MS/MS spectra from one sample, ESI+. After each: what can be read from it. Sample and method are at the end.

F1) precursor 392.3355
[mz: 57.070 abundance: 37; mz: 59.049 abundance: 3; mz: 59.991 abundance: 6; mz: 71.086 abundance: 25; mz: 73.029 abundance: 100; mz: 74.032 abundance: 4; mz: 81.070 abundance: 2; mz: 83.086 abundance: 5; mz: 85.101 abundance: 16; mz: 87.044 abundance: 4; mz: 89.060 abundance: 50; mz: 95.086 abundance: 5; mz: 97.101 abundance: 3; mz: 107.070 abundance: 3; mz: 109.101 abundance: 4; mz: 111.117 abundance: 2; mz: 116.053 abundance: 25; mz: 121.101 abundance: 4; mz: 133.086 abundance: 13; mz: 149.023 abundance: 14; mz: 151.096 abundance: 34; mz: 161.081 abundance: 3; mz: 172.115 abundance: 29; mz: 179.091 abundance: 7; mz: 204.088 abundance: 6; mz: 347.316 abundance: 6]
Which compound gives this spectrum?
Likely formula C21H42O5 ([M+NH4]+, ion C21H46NO5+). Confidence 0.76. RT = 321 s.
Assigned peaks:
m/z 57.070 C4H9+
m/z 71.086 C5H11+
m/z 73.029 C3H5O2+
m/z 83.086 C6H11+
m/z 85.101 C6H13+
m/z 87.044 C4H7O2+
m/z 95.086 C7H11+
m/z 109.101 C8H13+
m/z 151.096 C6H15O4+
m/z 179.091 C7H15O5+
m/z 347.316 C20H43O4+
Possible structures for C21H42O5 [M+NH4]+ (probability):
CCCCCCCCCCCCCCOCCOCCOCCOC=O (in silico): 0.17
none of these: 0.83

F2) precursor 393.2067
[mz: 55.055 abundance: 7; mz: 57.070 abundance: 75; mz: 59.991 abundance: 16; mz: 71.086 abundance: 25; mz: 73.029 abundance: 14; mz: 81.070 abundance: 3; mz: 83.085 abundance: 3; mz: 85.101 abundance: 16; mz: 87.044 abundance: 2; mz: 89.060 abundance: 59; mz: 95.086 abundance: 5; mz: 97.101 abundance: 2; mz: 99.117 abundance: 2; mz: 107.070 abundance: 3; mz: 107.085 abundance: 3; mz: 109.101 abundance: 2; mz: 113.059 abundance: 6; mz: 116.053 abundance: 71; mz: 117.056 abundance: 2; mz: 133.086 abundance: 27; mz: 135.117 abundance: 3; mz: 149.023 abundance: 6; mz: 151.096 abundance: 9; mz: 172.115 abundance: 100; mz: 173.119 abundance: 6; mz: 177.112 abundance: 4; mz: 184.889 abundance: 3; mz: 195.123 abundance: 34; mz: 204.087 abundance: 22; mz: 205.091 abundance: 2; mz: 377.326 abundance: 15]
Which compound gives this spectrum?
Tentative composition C16H34NaO9+. This ion alone may not settle the call. Confidence 0.57. RT = 318 s.
Assigned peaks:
m/z 55.055 C4H7+
m/z 57.070 C4H9+
m/z 71.086 C5H11+
m/z 73.029 C3H5O2+
m/z 85.101 C6H13+
m/z 89.060 C4H9O2+
m/z 95.086 C7H11+
m/z 113.059 C6H9O2+
m/z 133.086 C6H13O3+
m/z 149.023 C8H5O3+
m/z 151.096 C6H15O4+
m/z 177.112 C8H17O4+
m/z 195.123 C8H19O5+

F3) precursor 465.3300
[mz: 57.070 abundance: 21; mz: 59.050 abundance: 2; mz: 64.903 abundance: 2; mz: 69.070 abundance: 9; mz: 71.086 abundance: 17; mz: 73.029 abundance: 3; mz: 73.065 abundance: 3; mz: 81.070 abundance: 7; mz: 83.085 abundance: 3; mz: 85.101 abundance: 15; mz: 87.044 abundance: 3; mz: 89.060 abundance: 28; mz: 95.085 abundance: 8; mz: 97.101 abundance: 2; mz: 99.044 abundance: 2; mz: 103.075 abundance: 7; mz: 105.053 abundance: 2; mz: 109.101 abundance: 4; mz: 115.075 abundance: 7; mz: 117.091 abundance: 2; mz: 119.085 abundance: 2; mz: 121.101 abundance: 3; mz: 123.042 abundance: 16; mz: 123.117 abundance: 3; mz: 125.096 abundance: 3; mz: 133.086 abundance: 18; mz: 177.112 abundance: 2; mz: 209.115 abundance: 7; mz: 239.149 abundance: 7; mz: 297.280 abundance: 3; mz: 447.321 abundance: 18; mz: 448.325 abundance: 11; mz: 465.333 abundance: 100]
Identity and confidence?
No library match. Formula candidates: C24H46N2NaO5+ (100% of fragment height). Neutral losses: H2O to 447.321. Small ions: 123.117 C9H15+, 119.085 C9H11+, 117.091 C6H13O2+, 109.101 C8H13+, 97.101 C7H13+, 95.085 C7H11+, 89.060 C4H9O2+, 87.044 C4H7O2+, 85.101 C6H13+, 83.085 C6H11+, 81.070 C6H9+, 73.029 C3H5O2+, 71.086 C5H11+, 69.070 C5H9+, 59.050 C3H7O+, 57.070 C4H9+. RT = 322 s

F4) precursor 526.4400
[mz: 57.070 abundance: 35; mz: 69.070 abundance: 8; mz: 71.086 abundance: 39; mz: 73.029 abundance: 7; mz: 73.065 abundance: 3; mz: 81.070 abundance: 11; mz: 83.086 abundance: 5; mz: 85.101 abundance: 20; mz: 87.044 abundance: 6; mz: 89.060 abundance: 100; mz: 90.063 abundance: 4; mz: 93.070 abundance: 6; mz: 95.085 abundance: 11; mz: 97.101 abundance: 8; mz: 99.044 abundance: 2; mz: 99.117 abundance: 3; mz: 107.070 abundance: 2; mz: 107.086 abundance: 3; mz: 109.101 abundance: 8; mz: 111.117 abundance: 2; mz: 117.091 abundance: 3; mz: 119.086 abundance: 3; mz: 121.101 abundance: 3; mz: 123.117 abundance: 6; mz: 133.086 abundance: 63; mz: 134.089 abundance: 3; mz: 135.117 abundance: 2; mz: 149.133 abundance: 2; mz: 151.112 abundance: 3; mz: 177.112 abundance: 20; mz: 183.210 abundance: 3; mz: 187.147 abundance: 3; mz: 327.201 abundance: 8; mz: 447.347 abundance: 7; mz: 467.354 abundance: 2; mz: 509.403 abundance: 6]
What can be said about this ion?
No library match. No confident formula. Small ions: 123.117 C9H15+, 109.101 C8H13+, 97.101 C7H13+, 95.085 C7H11+, 93.070 C7H9+, 89.060 C4H9O2+, 87.044 C4H7O2+, 85.101 C6H13+, 81.070 C6H9+, 73.029 C3H5O2+, 71.086 C5H11+, 69.070 C5H9+, 57.070 C4H9+. RT = 319 s

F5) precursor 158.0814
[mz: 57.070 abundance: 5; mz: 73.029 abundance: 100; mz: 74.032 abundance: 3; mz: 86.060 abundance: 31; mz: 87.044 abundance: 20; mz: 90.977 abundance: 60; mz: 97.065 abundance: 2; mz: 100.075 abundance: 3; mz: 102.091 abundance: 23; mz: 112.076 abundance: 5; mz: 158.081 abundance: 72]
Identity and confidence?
Tentative composition C7H12NO3+. Confidence 0.81. RT = 324 s.
Assigned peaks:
m/z 57.070 C4H9+
m/z 73.029 C3H5O2+
m/z 86.060 C4H8NO+
m/z 87.044 C4H7O2+
m/z 102.091 C5H12NO+
m/z 112.076 C6H10NO+
m/z 158.081 precursor

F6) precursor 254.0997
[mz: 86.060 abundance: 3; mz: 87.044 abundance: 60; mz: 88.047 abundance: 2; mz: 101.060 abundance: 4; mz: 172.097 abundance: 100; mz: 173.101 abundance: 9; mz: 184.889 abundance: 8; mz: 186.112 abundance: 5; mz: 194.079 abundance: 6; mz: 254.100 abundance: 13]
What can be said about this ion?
Tentatively 2-[acetyl(2-acetyloxyethyl)amino]ethyl acetate, CC(=O)OCCN(CCOC(C)=O)C(C)=O (C10H17NO5, [M+Na]+). Likely class: Carboxylic acids and derivatives. Confidence 0.65. RT = 320 s.
Assigned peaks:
m/z 87.044 C4H7O2+
m/z 101.060 C5H9O2+
m/z 172.097 C8H14NO3+
m/z 186.112 C9H16NO3+
m/z 194.079 C8H13NNaO3+
m/z 254.100 precursor
Possible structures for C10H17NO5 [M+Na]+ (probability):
2-[acetyl(2-acetyloxyethyl)amino]ethyl acetate, CC(=O)OCCN(CCOC(C)=O)C(C)=O: 0.65
none of these: 0.35

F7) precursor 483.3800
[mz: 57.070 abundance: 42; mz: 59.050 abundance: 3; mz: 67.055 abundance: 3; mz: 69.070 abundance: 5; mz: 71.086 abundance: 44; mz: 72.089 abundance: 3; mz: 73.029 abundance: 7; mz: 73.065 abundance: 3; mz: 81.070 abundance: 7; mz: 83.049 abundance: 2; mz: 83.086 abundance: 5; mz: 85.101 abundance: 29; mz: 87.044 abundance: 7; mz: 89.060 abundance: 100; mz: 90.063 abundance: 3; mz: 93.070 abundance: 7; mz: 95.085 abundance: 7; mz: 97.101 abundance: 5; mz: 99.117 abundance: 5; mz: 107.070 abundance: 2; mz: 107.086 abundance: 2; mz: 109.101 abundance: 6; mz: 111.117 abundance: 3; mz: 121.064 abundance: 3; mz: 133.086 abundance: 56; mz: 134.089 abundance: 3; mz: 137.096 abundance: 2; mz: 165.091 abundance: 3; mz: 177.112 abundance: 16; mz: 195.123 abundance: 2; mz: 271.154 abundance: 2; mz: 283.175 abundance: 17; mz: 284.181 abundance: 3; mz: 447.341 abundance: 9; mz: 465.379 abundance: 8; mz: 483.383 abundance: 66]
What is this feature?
Likely formula C30H52O3 ([M+Na]+, ion C30H52NaO3+). This scan alone may not settle the call. Confidence 0.70. RT = 317 s.
Assigned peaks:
m/z 57.070 C4H9+
m/z 69.070 C5H9+
m/z 71.086 C5H11+
m/z 73.029 C3H5O2+
m/z 81.070 C6H9+
m/z 83.086 C6H11+
m/z 85.101 C6H13+
m/z 87.044 C4H7O2+
m/z 93.070 C7H9+
m/z 95.085 C7H11+
m/z 97.101 C7H13+
m/z 99.117 C7H15+
m/z 109.101 C8H13+
m/z 483.383 precursor

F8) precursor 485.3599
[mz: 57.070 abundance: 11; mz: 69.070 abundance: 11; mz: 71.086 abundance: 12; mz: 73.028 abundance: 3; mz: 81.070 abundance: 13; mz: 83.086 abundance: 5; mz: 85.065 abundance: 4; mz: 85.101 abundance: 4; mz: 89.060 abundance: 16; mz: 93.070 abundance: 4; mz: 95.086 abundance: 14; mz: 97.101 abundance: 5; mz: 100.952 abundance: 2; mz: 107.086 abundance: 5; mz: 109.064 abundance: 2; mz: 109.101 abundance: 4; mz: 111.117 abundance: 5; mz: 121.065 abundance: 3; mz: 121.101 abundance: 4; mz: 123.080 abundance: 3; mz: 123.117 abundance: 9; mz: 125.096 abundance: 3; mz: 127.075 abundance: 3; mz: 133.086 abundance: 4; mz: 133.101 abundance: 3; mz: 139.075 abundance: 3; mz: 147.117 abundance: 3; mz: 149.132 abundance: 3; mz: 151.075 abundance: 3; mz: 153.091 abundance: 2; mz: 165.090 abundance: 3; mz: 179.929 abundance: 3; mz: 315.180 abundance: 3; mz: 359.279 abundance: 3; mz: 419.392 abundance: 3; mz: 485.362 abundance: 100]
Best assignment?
Tentative composition C29H50NaO4+. Confidence 0.56. RT = 322 s.
Assigned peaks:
m/z 57.070 C4H9+
m/z 69.070 C5H9+
m/z 71.086 C5H11+
m/z 73.028 C3H5O2+
m/z 81.070 C6H9+
m/z 83.086 C6H11+
m/z 85.065 C5H9O+
m/z 85.101 C6H13+
m/z 93.070 C7H9+
m/z 95.086 C7H11+
m/z 97.101 C7H13+
m/z 107.086 C8H11+
m/z 109.064 C7H9O+
m/z 109.101 C8H13+
m/z 111.117 C8H15+
m/z 121.065 C8H9O+
m/z 123.117 C9H15+
m/z 127.075 C7H11O2+
m/z 133.101 C10H13+
m/z 139.075 C8H11O2+
m/z 147.117 C11H15+
m/z 149.132 C11H17+
m/z 151.075 C9H11O2+
m/z 153.091 C9H13O2+
m/z 165.090 C10H13O2+
m/z 485.362 precursor

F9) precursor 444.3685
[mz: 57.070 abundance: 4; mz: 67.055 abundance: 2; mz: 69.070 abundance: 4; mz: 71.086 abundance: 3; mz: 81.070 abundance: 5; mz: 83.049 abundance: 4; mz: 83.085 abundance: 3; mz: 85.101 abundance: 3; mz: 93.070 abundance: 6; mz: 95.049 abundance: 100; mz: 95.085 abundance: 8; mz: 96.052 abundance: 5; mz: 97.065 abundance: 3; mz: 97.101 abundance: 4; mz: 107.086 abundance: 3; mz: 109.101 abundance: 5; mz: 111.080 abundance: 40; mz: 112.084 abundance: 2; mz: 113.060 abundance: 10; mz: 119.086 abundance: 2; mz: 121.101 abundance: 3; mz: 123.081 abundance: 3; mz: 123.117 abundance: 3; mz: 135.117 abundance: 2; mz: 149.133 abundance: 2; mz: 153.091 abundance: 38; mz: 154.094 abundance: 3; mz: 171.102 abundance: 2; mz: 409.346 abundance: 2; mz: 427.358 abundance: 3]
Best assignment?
Tentative composition C25H50NO5+. Confidence 0.69. RT = 319 s.
Assigned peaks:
m/z 57.070 C4H9+
m/z 69.070 C5H9+
m/z 81.070 C6H9+
m/z 83.049 C5H7O+
m/z 93.070 C7H9+
m/z 95.049 C6H7O+
m/z 95.085 C7H11+
m/z 109.101 C8H13+
m/z 111.080 C7H11O+
m/z 113.060 C6H9O2+
m/z 153.091 C9H13O2+

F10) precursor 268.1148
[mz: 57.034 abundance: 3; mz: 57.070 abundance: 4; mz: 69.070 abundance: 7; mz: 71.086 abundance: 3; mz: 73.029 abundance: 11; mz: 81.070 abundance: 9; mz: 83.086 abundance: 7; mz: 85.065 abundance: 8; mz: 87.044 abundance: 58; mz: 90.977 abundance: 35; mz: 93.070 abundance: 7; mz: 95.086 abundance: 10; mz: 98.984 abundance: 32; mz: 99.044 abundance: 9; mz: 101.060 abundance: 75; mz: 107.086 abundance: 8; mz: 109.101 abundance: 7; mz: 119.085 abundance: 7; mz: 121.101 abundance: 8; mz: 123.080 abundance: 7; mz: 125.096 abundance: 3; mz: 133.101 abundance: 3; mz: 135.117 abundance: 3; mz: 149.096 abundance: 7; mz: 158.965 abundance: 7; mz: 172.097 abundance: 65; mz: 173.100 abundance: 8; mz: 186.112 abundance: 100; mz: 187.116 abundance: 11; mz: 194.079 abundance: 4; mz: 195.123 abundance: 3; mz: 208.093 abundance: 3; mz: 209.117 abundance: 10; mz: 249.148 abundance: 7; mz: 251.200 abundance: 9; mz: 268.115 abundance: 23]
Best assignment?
Likely formula C11H19NO5 ([M+Na]+, ion C11H19NNaO5+). Likely class: Carboxylic acids and derivatives. This ion alone may not settle the call. Confidence 0.82. RT = 323 s.
Assigned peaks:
m/z 69.070 C5H9+
m/z 73.029 C3H5O2+
m/z 81.070 C6H9+
m/z 83.086 C6H11+
m/z 85.065 C5H9O+
m/z 87.044 C4H7O2+
m/z 93.070 C7H9+
m/z 95.086 C7H11+
m/z 99.044 C5H7O2+
m/z 101.060 C5H9O2+
m/z 107.086 C8H11+
m/z 109.101 C8H13+
m/z 119.085 C9H11+
m/z 149.096 C10H13O+
m/z 172.097 C8H14NO3+
m/z 186.112 C9H16NO3+
m/z 268.115 precursor

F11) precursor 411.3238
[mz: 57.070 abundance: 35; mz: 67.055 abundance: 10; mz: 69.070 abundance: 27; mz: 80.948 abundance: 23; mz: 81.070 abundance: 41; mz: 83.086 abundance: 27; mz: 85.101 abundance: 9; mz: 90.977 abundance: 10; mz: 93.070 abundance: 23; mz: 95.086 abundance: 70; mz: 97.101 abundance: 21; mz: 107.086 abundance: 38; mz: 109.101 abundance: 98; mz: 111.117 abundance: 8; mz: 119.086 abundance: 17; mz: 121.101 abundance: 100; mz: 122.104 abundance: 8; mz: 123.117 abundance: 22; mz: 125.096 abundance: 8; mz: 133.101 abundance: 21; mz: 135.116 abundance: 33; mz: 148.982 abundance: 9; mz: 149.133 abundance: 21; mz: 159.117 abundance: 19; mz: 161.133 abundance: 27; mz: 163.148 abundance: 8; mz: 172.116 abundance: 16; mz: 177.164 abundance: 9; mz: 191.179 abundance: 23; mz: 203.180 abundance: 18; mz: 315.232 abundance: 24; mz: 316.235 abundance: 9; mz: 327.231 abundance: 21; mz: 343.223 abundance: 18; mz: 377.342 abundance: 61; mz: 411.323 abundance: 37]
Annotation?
Tentative composition C28H43O2+. This scan alone may not settle the call. Confidence 0.85. RT = 323 s.
Assigned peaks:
m/z 57.070 C4H9+
m/z 67.055 C5H7+
m/z 69.070 C5H9+
m/z 81.070 C6H9+
m/z 83.086 C6H11+
m/z 85.101 C6H13+
m/z 93.070 C7H9+
m/z 95.086 C7H11+
m/z 97.101 C7H13+
m/z 107.086 C8H11+
m/z 109.101 C8H13+
m/z 111.117 C8H15+
m/z 119.086 C9H11+
m/z 123.117 C9H15+
m/z 133.101 C10H13+
m/z 135.116 C10H15+
m/z 149.133 C11H17+
m/z 159.117 C12H15+
m/z 161.133 C12H17+
m/z 163.148 C12H19+
m/z 177.164 C13H21+
m/z 191.179 C14H23+
m/z 203.180 C15H23+
m/z 315.232 C21H31O2+
m/z 327.231 C22H31O2+
m/z 411.323 precursor

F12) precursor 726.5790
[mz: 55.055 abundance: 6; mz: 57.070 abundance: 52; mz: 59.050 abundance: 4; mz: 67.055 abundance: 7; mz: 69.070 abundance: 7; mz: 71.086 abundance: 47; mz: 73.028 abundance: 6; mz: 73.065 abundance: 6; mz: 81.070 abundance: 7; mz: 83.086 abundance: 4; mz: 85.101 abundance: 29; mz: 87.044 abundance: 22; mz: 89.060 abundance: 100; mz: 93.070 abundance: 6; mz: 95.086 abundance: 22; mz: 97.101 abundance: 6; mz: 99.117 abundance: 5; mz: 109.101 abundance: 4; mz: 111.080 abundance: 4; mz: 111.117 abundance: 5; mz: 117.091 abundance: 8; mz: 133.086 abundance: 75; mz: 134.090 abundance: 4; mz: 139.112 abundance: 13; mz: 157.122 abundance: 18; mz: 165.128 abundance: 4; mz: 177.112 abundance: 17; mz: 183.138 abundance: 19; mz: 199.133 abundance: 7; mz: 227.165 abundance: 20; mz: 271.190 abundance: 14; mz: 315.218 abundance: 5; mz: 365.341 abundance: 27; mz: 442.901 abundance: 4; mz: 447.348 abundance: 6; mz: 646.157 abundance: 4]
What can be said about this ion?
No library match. No confident formula. Small ions: 117.091 C6H13O2+, 111.117 C8H15+, 97.101 C7H13+, 95.086 C7H11+, 93.070 C7H9+, 89.060 C4H9O2+, 87.044 C4H7O2+, 85.101 C6H13+, 81.070 C6H9+, 73.028 C3H5O2+, 71.086 C5H11+, 69.070 C5H9+, 67.055 C5H7+, 57.070 C4H9+, 55.055 C4H7+. RT = 319 s

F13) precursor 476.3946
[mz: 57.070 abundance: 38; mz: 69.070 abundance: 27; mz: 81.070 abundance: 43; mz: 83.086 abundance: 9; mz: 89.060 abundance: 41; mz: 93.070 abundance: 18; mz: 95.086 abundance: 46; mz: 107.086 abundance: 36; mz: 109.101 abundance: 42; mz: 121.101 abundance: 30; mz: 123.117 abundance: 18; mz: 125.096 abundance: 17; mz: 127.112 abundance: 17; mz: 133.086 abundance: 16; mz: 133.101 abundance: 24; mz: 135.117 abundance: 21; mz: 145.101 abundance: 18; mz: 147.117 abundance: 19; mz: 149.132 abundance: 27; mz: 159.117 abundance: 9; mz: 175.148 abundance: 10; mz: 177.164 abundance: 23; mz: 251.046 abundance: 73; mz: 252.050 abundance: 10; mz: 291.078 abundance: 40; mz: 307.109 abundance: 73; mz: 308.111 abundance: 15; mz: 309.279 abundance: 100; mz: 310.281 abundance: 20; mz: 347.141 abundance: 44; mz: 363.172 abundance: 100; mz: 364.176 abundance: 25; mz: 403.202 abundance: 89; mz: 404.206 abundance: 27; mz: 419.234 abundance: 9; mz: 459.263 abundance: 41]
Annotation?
Likely formula C26H50O6 ([M+NH4]+, ion C26H54NO6+). RT = 318 s

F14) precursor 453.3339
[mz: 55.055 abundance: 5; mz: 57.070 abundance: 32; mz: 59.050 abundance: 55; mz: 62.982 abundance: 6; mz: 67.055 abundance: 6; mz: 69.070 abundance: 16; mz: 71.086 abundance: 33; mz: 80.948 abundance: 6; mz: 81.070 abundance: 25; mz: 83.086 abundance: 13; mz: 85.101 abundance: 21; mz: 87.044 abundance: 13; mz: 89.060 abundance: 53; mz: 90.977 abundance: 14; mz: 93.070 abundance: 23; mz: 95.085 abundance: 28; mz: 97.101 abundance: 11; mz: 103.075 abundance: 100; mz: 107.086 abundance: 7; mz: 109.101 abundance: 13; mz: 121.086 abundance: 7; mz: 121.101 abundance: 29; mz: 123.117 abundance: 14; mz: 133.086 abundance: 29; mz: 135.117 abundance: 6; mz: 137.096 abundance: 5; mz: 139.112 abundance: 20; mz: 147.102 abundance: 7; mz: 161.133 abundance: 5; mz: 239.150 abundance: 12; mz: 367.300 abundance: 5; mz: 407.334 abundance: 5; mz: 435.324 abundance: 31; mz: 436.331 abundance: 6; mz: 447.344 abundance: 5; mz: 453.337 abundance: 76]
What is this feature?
Tentative composition C30H45O3+. This scan alone may not settle the call. Confidence 0.77. RT = 319 s.
Assigned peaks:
m/z 55.055 C4H7+
m/z 57.070 C4H9+
m/z 59.050 C3H7O+
m/z 67.055 C5H7+
m/z 69.070 C5H9+
m/z 71.086 C5H11+
m/z 81.070 C6H9+
m/z 83.086 C6H11+
m/z 85.101 C6H13+
m/z 87.044 C4H7O2+
m/z 93.070 C7H9+
m/z 95.085 C7H11+
m/z 97.101 C7H13+
m/z 103.075 C5H11O2+
m/z 107.086 C8H11+
m/z 109.101 C8H13+
m/z 123.117 C9H15+
m/z 135.117 C10H15+
m/z 137.096 C9H13O+
m/z 139.112 C9H15O+
m/z 147.102 C7H15O3+
m/z 161.133 C12H17+
m/z 367.300 C26H39O+
m/z 435.324 C30H43O2+
m/z 453.337 precursor

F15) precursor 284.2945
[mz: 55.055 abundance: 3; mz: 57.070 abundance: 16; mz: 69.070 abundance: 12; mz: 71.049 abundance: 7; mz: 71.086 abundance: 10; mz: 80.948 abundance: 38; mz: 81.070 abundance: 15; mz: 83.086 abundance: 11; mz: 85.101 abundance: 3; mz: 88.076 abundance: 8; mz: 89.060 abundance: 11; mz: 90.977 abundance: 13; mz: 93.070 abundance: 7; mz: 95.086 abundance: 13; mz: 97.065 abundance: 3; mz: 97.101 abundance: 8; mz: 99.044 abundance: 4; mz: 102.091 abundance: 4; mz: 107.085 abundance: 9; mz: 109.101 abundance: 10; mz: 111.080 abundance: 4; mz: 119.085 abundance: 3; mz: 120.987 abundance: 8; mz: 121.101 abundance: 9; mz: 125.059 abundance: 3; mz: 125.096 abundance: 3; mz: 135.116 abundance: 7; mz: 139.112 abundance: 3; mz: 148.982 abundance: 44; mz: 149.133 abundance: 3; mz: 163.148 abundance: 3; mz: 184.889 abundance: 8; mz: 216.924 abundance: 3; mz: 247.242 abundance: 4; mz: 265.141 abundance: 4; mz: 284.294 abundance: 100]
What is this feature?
Likely formula C18H37NO ([M+H]+, ion C18H38NO+). Confidence 0.74. RT = 317 s.
Assigned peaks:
m/z 55.055 C4H7+
m/z 57.070 C4H9+
m/z 69.070 C5H9+
m/z 71.049 C4H7O+
m/z 71.086 C5H11+
m/z 81.070 C6H9+
m/z 83.086 C6H11+
m/z 85.101 C6H13+
m/z 88.076 C4H10NO+
m/z 93.070 C7H9+
m/z 95.086 C7H11+
m/z 97.065 C6H9O+
m/z 97.101 C7H13+
m/z 102.091 C5H12NO+
m/z 107.085 C8H11+
m/z 109.101 C8H13+
m/z 111.080 C7H11O+
m/z 135.116 C10H15+
m/z 139.112 C9H15O+
m/z 149.133 C11H17+
m/z 284.294 precursor

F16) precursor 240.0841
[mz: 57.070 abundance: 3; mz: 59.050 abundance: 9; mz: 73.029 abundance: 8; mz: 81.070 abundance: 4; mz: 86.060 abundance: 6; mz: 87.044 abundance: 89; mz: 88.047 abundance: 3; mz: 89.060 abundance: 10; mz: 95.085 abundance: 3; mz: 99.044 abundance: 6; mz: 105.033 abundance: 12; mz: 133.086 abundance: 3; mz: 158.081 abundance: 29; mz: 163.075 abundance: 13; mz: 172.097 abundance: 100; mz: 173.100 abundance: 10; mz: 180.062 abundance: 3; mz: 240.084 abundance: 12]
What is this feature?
Tentative composition C9H15NNaO5+. This ion alone may not settle the call. Confidence 0.70. RT = 320 s.
Assigned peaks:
m/z 59.050 C3H7O+
m/z 73.029 C3H5O2+
m/z 86.060 C4H8NO+
m/z 87.044 C4H7O2+
m/z 89.060 C4H9O2+
m/z 99.044 C5H7O2+
m/z 105.033 C7H5O+
m/z 158.081 C7H12NO3+
m/z 172.097 C8H14NO3+
m/z 240.084 precursor

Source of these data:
Species: Homo sapiens
Instrument: Q Exactive
Study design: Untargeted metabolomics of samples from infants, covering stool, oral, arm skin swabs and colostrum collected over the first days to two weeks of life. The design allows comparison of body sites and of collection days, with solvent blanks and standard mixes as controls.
Extract: ethanol-water (9:1)
Time: day 5
Material: oral cavity swab
Method: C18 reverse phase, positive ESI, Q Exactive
Tags: SEED, untargeted metabolomics, fecal
Repository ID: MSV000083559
